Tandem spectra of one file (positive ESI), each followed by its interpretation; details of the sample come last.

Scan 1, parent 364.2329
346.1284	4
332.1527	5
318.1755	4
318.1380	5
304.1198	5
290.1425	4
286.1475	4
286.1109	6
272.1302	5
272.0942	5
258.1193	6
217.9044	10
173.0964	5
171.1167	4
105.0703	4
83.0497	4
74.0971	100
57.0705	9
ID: Best ion formula, uncertain: C17H34NO7+. Observed at 326 s.
Peaks:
57.0705 C4H9+
74.0971 C4H12N+
83.0497 C5H7O+
105.0703 C8H9+
171.1167 C13H15+ loss of C4H19NO7
173.0964 C12H13O+ loss of C5H21NO6

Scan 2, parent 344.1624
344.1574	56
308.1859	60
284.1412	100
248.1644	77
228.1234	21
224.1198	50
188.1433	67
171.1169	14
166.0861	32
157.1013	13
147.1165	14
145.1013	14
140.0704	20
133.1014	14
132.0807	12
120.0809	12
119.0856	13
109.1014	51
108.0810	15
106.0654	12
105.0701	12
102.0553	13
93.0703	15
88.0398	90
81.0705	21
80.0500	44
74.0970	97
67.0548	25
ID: Mass differences fit HCl to 308.1859, C2H4O2 to 284.1412. Small ions: 171.1169 C13H15+, 157.1013 C12H13+, 145.1013 C11H13+, 133.1014 C10H13+, 132.0807 C9H10N+, 120.0809 C8H10N+, 119.0856 C9H11+, 109.1014 C8H13+, 108.0810 C7H10N+, 106.0654 C7H8N+, 105.0701 C8H9+, 102.0553 C4H8NO2+, 93.0703 C7H9+, 88.0398 C3H6NO2+, 81.0705 C6H9+, 80.0500 C5H6N+, 74.0970 C4H12N+, 67.0548 C5H7+. No confident formula. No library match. Observed at 330 s.

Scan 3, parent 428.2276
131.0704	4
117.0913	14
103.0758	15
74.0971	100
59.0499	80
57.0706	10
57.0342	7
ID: Small ions: 117.0913 C6H13O2+, 103.0758 C5H11O2+, 74.0971 C4H12N+. No confident formula. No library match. Observed at 331 s.

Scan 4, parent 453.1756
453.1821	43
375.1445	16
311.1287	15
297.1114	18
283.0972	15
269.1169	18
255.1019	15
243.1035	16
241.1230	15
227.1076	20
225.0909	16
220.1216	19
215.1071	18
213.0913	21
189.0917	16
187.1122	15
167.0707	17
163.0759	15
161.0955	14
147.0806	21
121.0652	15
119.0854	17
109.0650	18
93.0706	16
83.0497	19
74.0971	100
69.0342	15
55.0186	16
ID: Best ion formula, uncertain: C22H29O10+. Observed at 333 s.
Peaks:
55.0186 C3H3O+
69.0342 C4H5O+
83.0497 C5H7O+
93.0706 C7H9+
109.0650 C7H9O+
119.0854 C9H11+
121.0652 C8H9O+
147.0806 C10H11O+
163.0759 C10H11O2+
167.0707 C9H11O3+
187.1122 C13H15O+
189.0917 C12H13O2+
213.0913 C14H13O2+
215.1071 C14H15O2+
225.0909 C15H13O2+
227.1076 C15H15O2+
241.1230 C16H17O2+
255.1019 C16H15O3+ loss of C6H14O7
311.1287 C19H19O4+ loss of C3H10O6
375.1445 C20H23O7+ loss of C2H6O3
453.1821 precursor

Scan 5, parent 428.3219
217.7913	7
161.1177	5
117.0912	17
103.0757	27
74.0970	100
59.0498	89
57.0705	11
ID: Best ion formula, uncertain: C20H46NO8+. Observed at 340 s.
Peaks:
57.0705 C4H9+
59.0498 C3H7O+
103.0757 C5H11O2+
117.0912 C6H13O2+
161.1177 C8H17O3+

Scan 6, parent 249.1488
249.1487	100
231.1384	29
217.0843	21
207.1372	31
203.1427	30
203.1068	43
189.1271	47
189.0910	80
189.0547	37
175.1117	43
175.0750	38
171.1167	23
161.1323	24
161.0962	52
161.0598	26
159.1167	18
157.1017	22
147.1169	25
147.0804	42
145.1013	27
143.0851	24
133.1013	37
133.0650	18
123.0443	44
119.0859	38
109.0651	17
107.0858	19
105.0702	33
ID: C15H21O3+; most likely C15H20O3 as [M+H]+. No structure assigned. Observed at 355 s.
Peaks:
105.0702 C8H9+ loss of C7H12O3
107.0858 C8H11+ loss of C7H10O3
109.0651 C7H9O+ loss of C8H12O2
119.0859 C9H11+ loss of C6H10O3
123.0443 C7H7O2+ loss of C8H14O
133.0650 C9H9O+ loss of C6H12O2
133.1013 C10H13+ loss of C5H8O3
143.0851 C11H11+ loss of C4H10O3
145.1013 C11H13+ loss of C4H8O3
147.0804 C10H11O+ loss of C5H10O2
147.1169 C11H15+ loss of C4H6O3
157.1017 C12H13+ loss of C3H8O3
159.1167 C12H15+ loss of C3H6O3
161.0598 C10H9O2+ loss of C5H12O
161.0962 C11H13O+ loss of C4H8O2
161.1323 C12H17+ loss of C3H4O3
171.1167 C13H15+ loss of C2H6O3
175.0750 C11H11O2+ loss of C4H10O
175.1117 C12H15O+ loss of C3H6O2
189.0910 C12H13O2+ loss of C3H8O
189.1271 C13H17O+ loss of C2H4O2
203.1068 C13H15O2+ loss of C2H6O
203.1427 C14H19O+ loss of CH2O2
231.1384 C15H19O2+ loss of H2O
249.1487 precursor

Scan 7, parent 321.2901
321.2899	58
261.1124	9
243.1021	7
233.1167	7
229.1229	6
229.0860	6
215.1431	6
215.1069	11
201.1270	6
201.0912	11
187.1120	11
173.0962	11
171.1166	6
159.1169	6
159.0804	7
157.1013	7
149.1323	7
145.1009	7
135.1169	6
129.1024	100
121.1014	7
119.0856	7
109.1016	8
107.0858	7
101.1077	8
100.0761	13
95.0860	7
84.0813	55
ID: Best ion formula, uncertain: C20H37N2O+. The call may need more than this one scan. Observed at 363 s.
Peaks:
84.0813 C5H10N+
95.0860 C7H11+
100.0761 C5H10NO+
101.1077 C5H13N2+
107.0858 C8H11+
109.1016 C8H13+
119.0856 C9H11+
121.1014 C9H13+
129.1024 C6H13N2O+ loss of C14H24
135.1169 C10H15+ loss of C10H22N2O
145.1009 C11H13+ loss of C9H24N2O
149.1323 C11H17+ loss of C9H20N2O
157.1013 C12H13+ loss of C8H24N2O
159.0804 C11H11O+ loss of C9H26N2
159.1169 C12H15+ loss of C8H22N2O
171.1166 C13H15+ loss of C7H22N2O
173.0962 C12H13O+ loss of C8H24N2
321.2899 precursor

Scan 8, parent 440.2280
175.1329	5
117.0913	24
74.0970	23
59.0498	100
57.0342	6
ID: Best ion formula, uncertain: C22H34NO8+. Observed at 373 s.
Peaks:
57.0342 C3H5O+
59.0498 C3H7O+
117.0913 C6H13O2+
175.1329 C9H19O3+

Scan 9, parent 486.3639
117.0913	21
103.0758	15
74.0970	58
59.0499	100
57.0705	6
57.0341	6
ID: Best ion formula, uncertain: C23H52NO9+. Class: Organooxygen compounds. Observed at 375 s.
Peaks:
57.0341 C3H5O+
57.0705 C4H9+
59.0499 C3H7O+
103.0758 C5H11O2+
117.0913 C6H13O2+

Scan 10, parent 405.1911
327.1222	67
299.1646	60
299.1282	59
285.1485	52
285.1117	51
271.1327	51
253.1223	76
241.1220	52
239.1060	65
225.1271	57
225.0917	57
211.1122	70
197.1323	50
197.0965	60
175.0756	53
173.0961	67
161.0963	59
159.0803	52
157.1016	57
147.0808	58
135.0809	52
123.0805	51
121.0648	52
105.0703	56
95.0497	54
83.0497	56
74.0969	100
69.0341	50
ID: Best ion formula, uncertain: C22H29O7+. Observed at 382 s.
Peaks:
69.0341 C4H5O+
83.0497 C5H7O+
95.0497 C6H7O+
105.0703 C8H9+
121.0648 C8H9O+
123.0805 C8H11O+
135.0809 C9H11O+
147.0808 C10H11O+
157.1016 C12H13+
159.0803 C11H11O+
161.0963 C11H13O+
173.0961 C12H13O+
175.0756 C11H11O2+
197.0965 C14H13O+
197.1323 C15H17+
211.1122 C15H15O+ loss of C7H14O6
225.0917 C15H13O2+ loss of C7H16O5
225.1271 C16H17O+ loss of C6H12O6
253.1223 C17H17O2+ loss of C5H12O5
285.1485 C18H21O3+ loss of C4H8O4
299.1282 C18H19O4+ loss of C4H10O3
299.1646 C19H23O3+ loss of C3H6O4

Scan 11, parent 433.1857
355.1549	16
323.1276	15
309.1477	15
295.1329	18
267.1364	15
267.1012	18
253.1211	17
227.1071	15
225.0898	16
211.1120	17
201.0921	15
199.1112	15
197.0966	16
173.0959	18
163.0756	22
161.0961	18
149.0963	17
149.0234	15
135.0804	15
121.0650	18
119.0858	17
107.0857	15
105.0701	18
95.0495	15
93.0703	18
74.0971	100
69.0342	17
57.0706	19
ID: Best ion formula, uncertain: C23H29O8+. Observed at 387 s.
Peaks:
57.0706 C4H9+
69.0342 C4H5O+
93.0703 C7H9+
95.0495 C6H7O+
105.0701 C8H9+
107.0857 C8H11+
119.0858 C9H11+
121.0650 C8H9O+
135.0804 C9H11O+
149.0234 C8H5O3+
149.0963 C10H13O+
161.0961 C11H13O+
163.0756 C10H11O2+
173.0959 C12H13O+
197.0966 C14H13O+
201.0921 C13H13O2+
211.1120 C15H15O+
227.1071 C15H15O2+
295.1329 C19H19O3+ loss of C4H10O5
355.1549 C21H23O5+ loss of C2H6O3

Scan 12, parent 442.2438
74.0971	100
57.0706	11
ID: Best ion formula, uncertain: C22H36NO8+. Observed at 407 s.
Peaks:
57.0706 C4H9+

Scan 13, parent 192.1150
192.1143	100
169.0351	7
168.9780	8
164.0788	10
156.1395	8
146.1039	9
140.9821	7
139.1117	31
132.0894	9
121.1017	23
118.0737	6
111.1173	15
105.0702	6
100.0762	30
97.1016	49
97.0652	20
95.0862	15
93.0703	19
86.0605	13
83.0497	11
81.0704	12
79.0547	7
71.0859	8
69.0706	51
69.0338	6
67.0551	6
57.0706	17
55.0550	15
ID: Mass differences fit HCl to 156.1395. Small ions: 121.1017 C9H13+, 111.1173 C8H15+, 105.0702 C8H9+, 100.0762 C5H10NO+, 97.1016 C7H13+, 97.0652 C6H9O+, 95.0862 C7H11+, 93.0703 C7H9+, 86.0605 C4H8NO+, 83.0497 C5H7O+, 81.0704 C6H9+, 79.0547 C6H7+, 71.0859 C5H11+, 69.0338 C4H5O+. No confident formula. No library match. Observed at 415 s.

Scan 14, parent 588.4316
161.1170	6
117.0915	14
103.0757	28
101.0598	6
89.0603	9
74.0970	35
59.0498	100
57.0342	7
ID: Best ion formula, uncertain: C28H62NO11+. Observed at 421 s.
Peaks:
57.0342 C3H5O+
59.0498 C3H7O+
89.0603 C4H9O2+
101.0598 C5H9O2+
103.0757 C5H11O2+
117.0915 C6H13O2+
161.1170 C8H17O3+

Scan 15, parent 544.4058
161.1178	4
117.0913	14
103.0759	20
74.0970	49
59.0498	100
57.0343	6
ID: Best ion formula, uncertain: C26H58NO10+. Observed at 422 s.
Peaks:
57.0343 C3H5O+
59.0498 C3H7O+
103.0759 C5H11O2+
117.0913 C6H13O2+
161.1178 C8H17O3+

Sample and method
Source given for the study: environmental samples
Mass spectrometer: Q Exactive HF
Preparation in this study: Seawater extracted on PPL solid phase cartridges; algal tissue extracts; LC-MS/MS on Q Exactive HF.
Run details: setting: kelp forest site 2; material: seawater dissolved organic matter; extract: PPL solid phase extraction; water position: Mid_water
Study: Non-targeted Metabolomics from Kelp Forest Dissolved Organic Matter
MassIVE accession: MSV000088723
